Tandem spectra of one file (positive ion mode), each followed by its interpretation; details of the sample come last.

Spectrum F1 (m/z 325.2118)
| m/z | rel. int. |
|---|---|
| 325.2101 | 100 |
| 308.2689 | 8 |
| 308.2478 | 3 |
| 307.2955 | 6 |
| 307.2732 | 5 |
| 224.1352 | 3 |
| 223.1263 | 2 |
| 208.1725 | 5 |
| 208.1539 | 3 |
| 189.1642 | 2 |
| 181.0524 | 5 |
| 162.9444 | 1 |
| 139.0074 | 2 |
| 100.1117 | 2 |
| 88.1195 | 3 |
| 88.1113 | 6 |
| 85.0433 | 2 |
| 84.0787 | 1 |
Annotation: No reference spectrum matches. No formula scored well. Small ions: 100.1117 C6H14N+, 88.1113 C5H14N+. RT 1.9 min.

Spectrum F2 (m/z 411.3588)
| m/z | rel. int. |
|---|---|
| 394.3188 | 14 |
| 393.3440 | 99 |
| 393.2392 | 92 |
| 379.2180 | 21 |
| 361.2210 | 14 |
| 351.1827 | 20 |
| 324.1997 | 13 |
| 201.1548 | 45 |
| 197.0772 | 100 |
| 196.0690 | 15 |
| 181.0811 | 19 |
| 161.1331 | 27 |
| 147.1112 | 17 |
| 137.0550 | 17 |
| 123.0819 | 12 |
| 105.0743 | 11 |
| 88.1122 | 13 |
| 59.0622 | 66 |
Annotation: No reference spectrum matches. No formula scored well. Small ions: 161.1331 C12H17+, 88.1122 C5H14N+. RT 1.9 min.

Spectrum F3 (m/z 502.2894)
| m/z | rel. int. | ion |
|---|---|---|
| 502.2885 | 100 | C23H46NNaO7P+ precursor |
| 500.7156 | 1 |  |
| 485.2886 | 4 |  |
| 459.2449 | 58 |  |
| 443.2523 | 40 | C21H41NaO6P+ (C2H5NO lost) |
| 441.2354 | 16 | C21H39NaO6P+ (C2H7NO lost) |
| 361.2773 | 2 |  |
| 339.2896 | 9 | C21H39O3+ |
| 104.1074 | 3 | C5H14NO+ |
Annotation: Ion C23H46NNaO7P+, likely [M+Na]+ of C23H46NO7P; structure open. Likely class: Glycerophospholipids. RT 1.9 min.

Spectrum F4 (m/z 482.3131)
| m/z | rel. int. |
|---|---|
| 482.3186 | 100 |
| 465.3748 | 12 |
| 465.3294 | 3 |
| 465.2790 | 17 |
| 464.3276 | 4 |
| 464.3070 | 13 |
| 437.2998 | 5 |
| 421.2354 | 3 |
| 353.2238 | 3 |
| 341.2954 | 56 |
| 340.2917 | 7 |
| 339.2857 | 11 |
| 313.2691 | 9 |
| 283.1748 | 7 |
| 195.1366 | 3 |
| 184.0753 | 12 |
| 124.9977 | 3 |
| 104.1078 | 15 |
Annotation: Tentative composition C23H47NO7P+. What was isolated is the M+2 isotope of that ion. RT 1.8 min.

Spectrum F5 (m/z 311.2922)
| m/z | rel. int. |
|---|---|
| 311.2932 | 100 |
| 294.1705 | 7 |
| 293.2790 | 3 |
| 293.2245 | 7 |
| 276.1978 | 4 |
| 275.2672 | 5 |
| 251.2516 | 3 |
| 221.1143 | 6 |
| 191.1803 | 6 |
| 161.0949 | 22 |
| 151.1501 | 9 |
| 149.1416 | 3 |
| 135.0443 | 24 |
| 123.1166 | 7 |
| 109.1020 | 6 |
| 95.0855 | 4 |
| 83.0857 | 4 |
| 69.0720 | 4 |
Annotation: Tentative composition C20H39O2+. RT 1.7 min.

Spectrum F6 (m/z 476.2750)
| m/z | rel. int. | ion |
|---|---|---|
| 476.2712 | 100 | C21H44NNaO7P+ precursor |
| 441.3220 | 2 |  |
| 433.2318 | 48 | C19H39NaO7P+ (C2H5N lost) |
| 415.2218 | 10 | C19H37NaO6P+ (C2H7NO lost) |
| 353.2653 | 2 |  |
| 313.2728 | 8 | C19H37O3+ |
| 195.0046 | 2 |  |
Annotation: A weak lead: LPE 16:0, C21H44NO7P, [M+Na]+. RT 1.7 min.

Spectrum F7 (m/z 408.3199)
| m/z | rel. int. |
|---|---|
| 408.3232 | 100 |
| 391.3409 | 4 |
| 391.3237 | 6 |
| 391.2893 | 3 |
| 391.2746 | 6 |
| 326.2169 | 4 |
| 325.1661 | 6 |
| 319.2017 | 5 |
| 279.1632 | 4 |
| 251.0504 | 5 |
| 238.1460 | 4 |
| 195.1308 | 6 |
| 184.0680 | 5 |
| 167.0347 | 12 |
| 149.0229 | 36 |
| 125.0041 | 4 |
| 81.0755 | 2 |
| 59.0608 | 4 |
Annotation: Tentative composition C21H47NO4P+. This scan alone may not settle the call. RT 1.8 min.

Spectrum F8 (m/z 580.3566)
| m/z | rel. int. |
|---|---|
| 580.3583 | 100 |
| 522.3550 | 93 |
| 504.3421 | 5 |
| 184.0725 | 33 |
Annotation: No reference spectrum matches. Formula candidates: C28H55NO9P+ 0.23; C30H50N3O8+ 0.11. RT 1.7 min.

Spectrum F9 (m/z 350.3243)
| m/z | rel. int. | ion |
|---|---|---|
| 350.3234 | 42 | C19H44NO4+ precursor |
| 333.2980 | 100 | C19H41O4+ (NH3 lost) |
| 267.1486 | 2 |  |
| 151.0967 | 23 | C6H15O4+ |
| 133.0862 | 3 |  |
| 89.0606 | 5 |  |
| 85.1007 | 3 |  |
| 71.0877 | 6 |  |
| 57.0729 | 4 |  |
Annotation: [M+NH4]+ of C19H40O4; a weak lead is 2-[2-(2-tridecoxyethoxy)ethoxy]ethanol, CCCCCCCCCCCCCOCCOCCOCCO or something close to it. RT 1.8 min.
Possible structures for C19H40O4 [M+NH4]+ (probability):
- 2-[2-(2-tridecoxyethoxy)ethoxy]ethanol, CCCCCCCCCCCCCOCCOCCOCCO 0.35
- 2-[2-[2-(11-methyldodecoxy)ethoxy]ethoxy]ethanol, CC(C)CCCCCCCCCCOCCOCCOCCO 0.05
- other 0.60

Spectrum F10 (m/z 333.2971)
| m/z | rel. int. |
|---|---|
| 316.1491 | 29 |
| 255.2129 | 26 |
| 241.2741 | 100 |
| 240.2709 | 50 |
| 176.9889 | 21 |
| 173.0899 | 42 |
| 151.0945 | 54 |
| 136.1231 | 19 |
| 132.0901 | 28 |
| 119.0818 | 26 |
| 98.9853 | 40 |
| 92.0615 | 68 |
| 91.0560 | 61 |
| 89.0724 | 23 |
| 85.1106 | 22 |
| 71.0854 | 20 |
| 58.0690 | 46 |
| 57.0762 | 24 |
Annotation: Tentative composition C19H41O4+. This scan alone may not settle the call. RT 1.8 min.

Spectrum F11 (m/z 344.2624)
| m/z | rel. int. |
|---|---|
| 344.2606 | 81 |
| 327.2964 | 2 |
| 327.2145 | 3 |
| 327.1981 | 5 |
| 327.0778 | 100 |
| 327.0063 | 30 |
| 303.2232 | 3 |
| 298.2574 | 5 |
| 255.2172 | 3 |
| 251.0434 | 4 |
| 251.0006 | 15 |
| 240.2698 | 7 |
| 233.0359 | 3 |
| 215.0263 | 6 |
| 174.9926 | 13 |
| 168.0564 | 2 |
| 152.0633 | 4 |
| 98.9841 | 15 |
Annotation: Tentative composition C19H38NO2S+. Much of the strong signal is not assigned to this ion. RT 1.8 min.

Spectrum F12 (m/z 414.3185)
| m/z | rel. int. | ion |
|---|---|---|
| 414.3226 | 100 | C23H44NO5+ precursor |
| 397.3309 | 28 |  |
| 397.2928 | 87 | C23H41O5+ (NH3 lost) |
| 396.3069 | 6 |  |
| 379.3175 | 12 |  |
| 379.2801 | 15 |  |
| 354.2189 | 12 |  |
| 351.3334 | 5 |  |
| 333.3113 | 8 |  |
| 294.1814 | 20 |  |
| 291.2327 | 6 |  |
| 271.1534 | 68 | C14H23O5+ |
| 255.1575 | 6 | C14H23O4+ |
| 195.1412 | 12 |  |
| 165.0874 | 8 |  |
| 121.0652 | 11 | C8H9O+ |
| 102.1304 | 6 |  |
| 88.1127 | 39 |  |
Annotation: Tentative composition C23H44NO5+. This scan alone may not settle the call. RT 1.5 min.

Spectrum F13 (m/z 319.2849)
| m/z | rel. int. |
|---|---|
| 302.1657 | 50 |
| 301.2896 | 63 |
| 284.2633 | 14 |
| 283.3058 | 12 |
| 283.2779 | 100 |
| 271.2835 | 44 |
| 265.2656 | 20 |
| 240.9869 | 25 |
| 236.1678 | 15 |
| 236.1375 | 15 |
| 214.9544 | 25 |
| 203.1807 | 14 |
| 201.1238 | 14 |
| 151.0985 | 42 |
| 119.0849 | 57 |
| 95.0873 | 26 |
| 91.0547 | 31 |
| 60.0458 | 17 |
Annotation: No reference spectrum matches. No formula scored well. Mass differences fit CH4S to 271.2835. Small ions: 119.0849 C9H11+, 91.0547 C7H7+. RT 1.5 min.

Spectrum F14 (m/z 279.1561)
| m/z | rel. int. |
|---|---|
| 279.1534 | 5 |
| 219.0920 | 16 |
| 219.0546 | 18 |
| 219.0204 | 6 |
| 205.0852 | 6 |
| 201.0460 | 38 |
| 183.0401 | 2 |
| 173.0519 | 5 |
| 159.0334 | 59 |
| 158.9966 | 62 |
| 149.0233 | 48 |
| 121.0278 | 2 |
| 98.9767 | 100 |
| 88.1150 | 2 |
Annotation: Reads as calcium adduct ion (CaC10H27N2O4+). RT 1.5 min.

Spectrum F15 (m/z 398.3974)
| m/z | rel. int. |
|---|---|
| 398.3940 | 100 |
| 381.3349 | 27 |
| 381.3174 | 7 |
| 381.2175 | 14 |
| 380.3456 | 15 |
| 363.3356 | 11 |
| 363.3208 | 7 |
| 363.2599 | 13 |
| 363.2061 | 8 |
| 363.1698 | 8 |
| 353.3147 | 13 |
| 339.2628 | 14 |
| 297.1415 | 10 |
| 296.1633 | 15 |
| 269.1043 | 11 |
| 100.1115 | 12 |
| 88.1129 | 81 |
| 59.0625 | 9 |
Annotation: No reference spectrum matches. No formula scored well. Small ions: 100.1115 C6H14N+, 88.1129 C5H14N+. RT 1.8 min.

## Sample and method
Sample origin: Mus musculus
Sample: material: kidney; enos background: +/+; genotype: db/db; health: diabetic
Title: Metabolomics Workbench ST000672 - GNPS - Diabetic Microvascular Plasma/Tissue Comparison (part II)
